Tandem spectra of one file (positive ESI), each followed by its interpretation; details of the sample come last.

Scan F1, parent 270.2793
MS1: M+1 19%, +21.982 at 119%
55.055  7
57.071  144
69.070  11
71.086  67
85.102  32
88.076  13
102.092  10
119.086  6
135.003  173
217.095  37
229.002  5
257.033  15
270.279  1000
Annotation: The ion is C17H36NO+. Estimated probability 1.00. Retention time: 617 s. Collision energy 40.
Peaks: m/z 57.071 C4H9+; m/z 69.070 C5H9+; m/z 71.086 C5H11+ loss of C12H25NO; m/z 85.102 C6H13+ loss of C11H23NO; m/z 88.076 C4H10NO+ loss of C13H26; m/z 102.092 C5H12NO+ loss of C12H24; m/z 270.279 C17H36NO+ precursor

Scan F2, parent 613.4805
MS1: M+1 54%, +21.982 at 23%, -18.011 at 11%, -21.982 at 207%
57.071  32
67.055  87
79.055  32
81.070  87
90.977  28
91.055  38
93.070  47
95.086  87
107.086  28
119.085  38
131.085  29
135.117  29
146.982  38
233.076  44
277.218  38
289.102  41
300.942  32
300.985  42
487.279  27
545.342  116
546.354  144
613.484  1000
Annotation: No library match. No formula scored well. By mass alone: 135.117 C10H15+, 119.085 C9H11+, 107.086 C8H11+, 95.086 C7H11+, 93.070 C7H9+, 91.055 C7H7+, 81.070 C6H9+, 79.055 C6H7+, 67.055 C5H7+. Retention time: 618 s. Collision energy 40.

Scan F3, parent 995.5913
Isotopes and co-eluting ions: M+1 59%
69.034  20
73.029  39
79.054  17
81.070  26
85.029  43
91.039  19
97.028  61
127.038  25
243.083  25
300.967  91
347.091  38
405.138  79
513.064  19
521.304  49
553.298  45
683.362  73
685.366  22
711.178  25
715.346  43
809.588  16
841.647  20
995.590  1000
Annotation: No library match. No formula scored well. By mass alone: 91.039 C3H7O3+, 85.029 C4H5O2+, 81.070 C6H9+, 79.054 C6H7+, 73.029 C3H5O2+, 69.034 C4H5O+. Retention time: 618 s. Collision energy 40.

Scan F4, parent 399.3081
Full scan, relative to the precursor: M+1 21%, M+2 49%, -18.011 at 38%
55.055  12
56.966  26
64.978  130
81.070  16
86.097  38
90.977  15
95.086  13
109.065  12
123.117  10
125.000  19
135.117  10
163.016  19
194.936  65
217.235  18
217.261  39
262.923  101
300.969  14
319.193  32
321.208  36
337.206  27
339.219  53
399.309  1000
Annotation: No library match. No formula scored well. By mass alone: 135.117 C10H15+, 123.117 C9H15+, 109.065 C7H9O+, 95.086 C7H11+, 86.097 C5H12N+, 81.070 C6H9+. Retention time: 618 s. Collision energy 40.

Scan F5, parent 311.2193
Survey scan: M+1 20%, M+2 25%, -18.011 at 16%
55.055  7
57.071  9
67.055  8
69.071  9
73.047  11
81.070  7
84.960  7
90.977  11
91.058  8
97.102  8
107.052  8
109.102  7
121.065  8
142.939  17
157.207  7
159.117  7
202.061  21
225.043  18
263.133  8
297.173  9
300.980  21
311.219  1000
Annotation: Best ion formula, uncertain: C16H32NaO4+. This scan alone may not settle the call. Retention time: 616 s. Collision energy 40.

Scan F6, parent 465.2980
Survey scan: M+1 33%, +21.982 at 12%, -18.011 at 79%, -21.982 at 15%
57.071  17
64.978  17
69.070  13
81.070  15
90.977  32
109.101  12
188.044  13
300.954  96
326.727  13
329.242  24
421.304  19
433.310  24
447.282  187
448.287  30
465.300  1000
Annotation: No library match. No formula scored well. By mass alone: 109.101 C8H13+, 81.070 C6H9+, 69.070 C5H9+. Retention time: 619 s. Collision energy 40.

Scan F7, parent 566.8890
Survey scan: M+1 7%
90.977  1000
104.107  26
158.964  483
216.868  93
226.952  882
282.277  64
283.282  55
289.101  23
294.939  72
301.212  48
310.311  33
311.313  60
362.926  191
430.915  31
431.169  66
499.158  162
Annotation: Reads as inorganic or metal-containing ion. Estimated probability 0.80. Retention time: 619 s. Collision energy 40.

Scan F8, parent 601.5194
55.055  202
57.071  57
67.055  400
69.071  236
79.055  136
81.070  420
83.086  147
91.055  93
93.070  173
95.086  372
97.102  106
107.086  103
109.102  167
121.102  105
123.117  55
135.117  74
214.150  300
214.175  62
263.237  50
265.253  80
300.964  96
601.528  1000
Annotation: Ion C39H69O4+, likely [M+H-H2O]+ of C39H70O5; structure open. Estimated probability 0.90. The spectrum may be mixed. Retention time: 616 s. Collision energy 40.
Peaks: m/z 55.055 C4H7+; m/z 57.071 C4H9+; m/z 67.055 C5H7+; m/z 69.071 C5H9+; m/z 79.055 C6H7+; m/z 81.070 C6H9+; m/z 83.086 C6H11+; m/z 91.055 C7H7+; m/z 93.070 C7H9+; m/z 95.086 C7H11+; m/z 97.102 C7H13+; m/z 107.086 C8H11+; m/z 109.102 C8H13+; m/z 121.102 C9H13+; m/z 123.117 C9H15+; m/z 135.117 C10H15+; m/z 265.253 C18H33O+; m/z 601.528 C39H69O4+ precursor

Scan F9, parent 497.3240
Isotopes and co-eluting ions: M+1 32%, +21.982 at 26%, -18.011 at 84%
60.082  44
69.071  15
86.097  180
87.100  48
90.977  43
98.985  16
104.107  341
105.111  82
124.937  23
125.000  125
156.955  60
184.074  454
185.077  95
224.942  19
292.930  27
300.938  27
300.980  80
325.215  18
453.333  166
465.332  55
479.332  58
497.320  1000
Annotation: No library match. No formula scored well. By mass alone: 104.107 C5H14NO+, 86.097 C5H12N+. Retention time: 620 s. Collision energy 40.

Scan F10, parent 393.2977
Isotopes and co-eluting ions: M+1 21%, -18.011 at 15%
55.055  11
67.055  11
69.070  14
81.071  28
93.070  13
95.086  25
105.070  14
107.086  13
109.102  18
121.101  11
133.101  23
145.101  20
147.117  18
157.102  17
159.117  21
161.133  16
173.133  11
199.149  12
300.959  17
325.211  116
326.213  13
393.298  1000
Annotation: Ion C22H42NaO4+, likely [M+Na]+ of C22H42O4; structure open. Likely class: Fatty Acyls. This scan alone may not settle the call. Estimated probability 0.89. Retention time: 619 s. Collision energy 40.
Candidates for C22H42O4 [M+Na]+, with the chance of each: Dioctyl adipate, CCCCCCCCOC(=O)CCCCC(=O)OCCCCCCCC 0.18; Di(2-ethylhexyl) adipate, CCCCC(CC)COC(=O)CCCCC(=O)OCC(CC)CCCC 0.05; bis(6-methylheptyl) hexanedioate, CC(C)CCCCCOC(=O)CCCCC(=O)OCCCCCC(C)C 0.03; none of these 0.74
Peaks: m/z 55.055 C4H7+; m/z 67.055 C5H7+; m/z 69.070 C5H9+; m/z 81.071 C6H9+; m/z 93.070 C7H9+; m/z 95.086 C7H11+; m/z 105.070 C8H9+; m/z 107.086 C8H11+; m/z 109.102 C8H13+; m/z 121.101 C9H13+; m/z 133.101 C10H13+; m/z 145.101 C11H13+; m/z 147.117 C11H15+; m/z 157.102 C12H13+; m/z 159.117 C12H15+; m/z 161.133 C12H17+; m/z 173.133 C13H17+; m/z 199.149 C15H19+ loss of C7H23NaO4; m/z 393.298 C22H42NaO4+ precursor

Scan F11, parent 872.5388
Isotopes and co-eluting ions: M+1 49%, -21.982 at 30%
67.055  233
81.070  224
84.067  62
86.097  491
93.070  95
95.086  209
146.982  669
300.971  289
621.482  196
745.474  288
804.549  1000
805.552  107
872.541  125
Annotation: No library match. No formula scored well. By mass alone: 95.086 C7H11+, 93.070 C7H9+, 86.097 C5H12N+, 81.070 C6H9+, 67.055 C5H7+. Retention time: 617 s. Collision energy 40.

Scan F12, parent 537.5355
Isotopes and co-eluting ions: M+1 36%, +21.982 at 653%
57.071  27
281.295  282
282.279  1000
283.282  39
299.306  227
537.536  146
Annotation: The ion is C34H69N2O2+. Retention time: 616 s. Collision energy 40.

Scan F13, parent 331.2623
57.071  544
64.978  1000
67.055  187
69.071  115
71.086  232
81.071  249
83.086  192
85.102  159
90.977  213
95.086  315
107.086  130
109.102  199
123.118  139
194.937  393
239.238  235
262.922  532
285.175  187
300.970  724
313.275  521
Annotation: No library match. No formula scored well. By mass alone: 123.118 C9H15+, 109.102 C8H13+, 107.086 C8H11+, 95.086 C7H11+, 85.102 C6H13+, 83.086 C6H11+, 81.071 C6H9+, 71.086 C5H11+, 69.071 C5H9+, 67.055 C5H7+. The spectrum may be mixed. Retention time: 615 s. Collision energy 40.

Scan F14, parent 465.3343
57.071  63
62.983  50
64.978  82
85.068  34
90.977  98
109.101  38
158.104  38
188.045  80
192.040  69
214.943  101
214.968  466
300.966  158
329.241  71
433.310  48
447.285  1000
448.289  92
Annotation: Best ion formula, uncertain: C29H46NaO3+. Another ion of the same compound would help confirm this. The spectrum may be mixed. Retention time: 617 s. Collision energy 40.

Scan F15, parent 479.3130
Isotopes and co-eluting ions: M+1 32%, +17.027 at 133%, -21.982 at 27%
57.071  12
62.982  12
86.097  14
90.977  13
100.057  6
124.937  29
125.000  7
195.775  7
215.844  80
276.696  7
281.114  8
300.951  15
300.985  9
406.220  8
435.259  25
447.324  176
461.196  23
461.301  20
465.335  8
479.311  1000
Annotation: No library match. No formula scored well. By mass alone: 86.097 C5H12N+, 57.071 C4H9+. Retention time: 618 s. Collision energy 40.

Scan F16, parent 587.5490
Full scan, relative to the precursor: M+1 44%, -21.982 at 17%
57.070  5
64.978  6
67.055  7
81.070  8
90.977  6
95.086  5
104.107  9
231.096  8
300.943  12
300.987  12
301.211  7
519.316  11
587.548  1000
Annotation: The ion is C36H72N2NaO2+. Another ion of the same compound would help confirm this. Retention time: 619 s. Collision energy 40.

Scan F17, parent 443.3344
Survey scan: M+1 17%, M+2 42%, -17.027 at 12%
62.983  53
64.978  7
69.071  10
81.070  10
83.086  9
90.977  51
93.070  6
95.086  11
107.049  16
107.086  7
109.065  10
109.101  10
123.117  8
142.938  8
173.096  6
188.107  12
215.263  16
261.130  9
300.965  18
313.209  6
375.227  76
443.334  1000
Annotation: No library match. No formula scored well. By mass alone: 123.117 C9H15+, 109.101 C8H13+, 107.086 C8H11+, 107.049 C7H7O+, 95.086 C7H11+, 93.070 C7H9+, 83.086 C6H11+, 81.070 C6H9+, 69.071 C5H9+. Retention time: 617 s. Collision energy 40.

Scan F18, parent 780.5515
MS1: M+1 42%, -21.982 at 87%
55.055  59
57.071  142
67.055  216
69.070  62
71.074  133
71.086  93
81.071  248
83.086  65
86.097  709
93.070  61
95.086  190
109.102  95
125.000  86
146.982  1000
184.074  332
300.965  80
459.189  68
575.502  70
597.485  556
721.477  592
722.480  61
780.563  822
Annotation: Ion C42H80NNaO8P+, likely [M+Na]+ of C42H80NO8P; structure open. Estimated probability 0.90. Retention time: 619 s. Collision energy 40.
Peaks: m/z 55.055 C4H7+; m/z 57.071 C4H9+; m/z 67.055 C5H7+; m/z 69.070 C5H9+; m/z 71.086 C5H11+; m/z 81.071 C6H9+; m/z 83.086 C6H11+; m/z 86.097 C5H12N+; m/z 93.070 C7H9+; m/z 95.086 C7H11+; m/z 109.102 C8H13+; m/z 146.982 C2H5NaO4P+; m/z 575.502 C35H68NaO4+; m/z 780.563 C42H80NNaO8P+ precursor

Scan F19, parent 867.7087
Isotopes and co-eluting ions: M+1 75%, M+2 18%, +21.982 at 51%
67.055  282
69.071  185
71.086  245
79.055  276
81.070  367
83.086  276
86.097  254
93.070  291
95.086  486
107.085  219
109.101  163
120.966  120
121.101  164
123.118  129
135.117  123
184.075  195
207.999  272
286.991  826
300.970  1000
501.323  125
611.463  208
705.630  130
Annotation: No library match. No formula scored well. By mass alone: 135.117 C10H15+, 123.118 C9H15+, 121.101 C9H13+, 109.101 C8H13+, 107.085 C8H11+, 95.086 C7H11+, 93.070 C7H9+, 86.097 C5H12N+, 83.086 C6H11+, 81.070 C6H9+, 79.055 C6H7+, 69.071 C5H9+, 67.055 C5H7+. Retention time: 618 s. Collision energy 40.

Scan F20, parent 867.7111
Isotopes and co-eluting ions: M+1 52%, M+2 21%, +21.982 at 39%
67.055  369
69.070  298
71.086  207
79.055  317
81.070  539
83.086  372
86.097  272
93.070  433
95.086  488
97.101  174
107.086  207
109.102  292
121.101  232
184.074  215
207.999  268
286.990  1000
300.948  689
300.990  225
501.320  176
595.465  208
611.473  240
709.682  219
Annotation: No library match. No formula scored well. By mass alone: 121.101 C9H13+, 109.102 C8H13+, 107.086 C8H11+, 97.101 C7H13+, 95.086 C7H11+, 93.070 C7H9+, 86.097 C5H12N+, 83.086 C6H11+, 81.070 C6H9+, 79.055 C6H7+, 71.086 C5H11+, 69.070 C5H9+, 67.055 C5H7+. Retention time: 615 s. Collision energy 40.

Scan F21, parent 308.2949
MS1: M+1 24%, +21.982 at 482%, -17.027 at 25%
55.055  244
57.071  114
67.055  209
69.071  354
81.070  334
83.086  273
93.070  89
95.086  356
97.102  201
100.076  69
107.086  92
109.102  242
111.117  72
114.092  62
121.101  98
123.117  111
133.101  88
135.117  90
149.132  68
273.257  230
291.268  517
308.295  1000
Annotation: Ion C20H38NO+, likely [M+H]+ of C20H37NO; structure open. Estimated probability 0.86. Retention time: 615 s. Collision energy 40.
Peaks: m/z 55.055 C4H7+; m/z 57.071 C4H9+; m/z 67.055 C5H7+; m/z 69.071 C5H9+; m/z 81.070 C6H9+; m/z 83.086 C6H11+; m/z 93.070 C7H9+; m/z 95.086 C7H11+; m/z 97.102 C7H13+; m/z 100.076 C5H10NO+; m/z 107.086 C8H11+; m/z 109.102 C8H13+ loss of C12H25NO; m/z 111.117 C8H15+ loss of C12H23NO; m/z 114.092 C6H12NO+ loss of C14H26; m/z 121.101 C9H13+ loss of C11H25NO; m/z 123.117 C9H15+ loss of C11H23NO; m/z 133.101 C10H13+ loss of C10H25NO; m/z 135.117 C10H15+ loss of C10H23NO; m/z 149.132 C11H17+ loss of C9H21NO; m/z 291.268 C20H35O+ loss of NH3; m/z 308.295 C20H38NO+ precursor

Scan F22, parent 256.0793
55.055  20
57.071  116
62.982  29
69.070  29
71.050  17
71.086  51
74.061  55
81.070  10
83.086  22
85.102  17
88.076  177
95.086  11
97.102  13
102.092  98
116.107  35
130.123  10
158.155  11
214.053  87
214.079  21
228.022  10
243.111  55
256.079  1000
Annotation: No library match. No formula scored well. By mass alone: 116.107 C6H14NO+, 102.092 C5H12NO+, 88.076 C4H10NO+, 74.061 C3H8NO+, 71.086 C5H11+, 71.050 C4H7O+, 69.070 C5H9+, 55.055 C4H7+. The spectrum may be mixed. Retention time: 617 s. Collision energy 40.

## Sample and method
Sample origin: Triticum aestivum
Mass spectrometer: Thermo Q Exactive HF-X Orbitrap
Method: positive polarity, C18
Strain: Zhoumai 22
Material: grain
Extract: 80% methanol
This injection: chromatography: Reversed phase; Thermo Hypersil GOLD C18 (100 x 2.1mm, 1.9um); cultivar: ZM22
Title: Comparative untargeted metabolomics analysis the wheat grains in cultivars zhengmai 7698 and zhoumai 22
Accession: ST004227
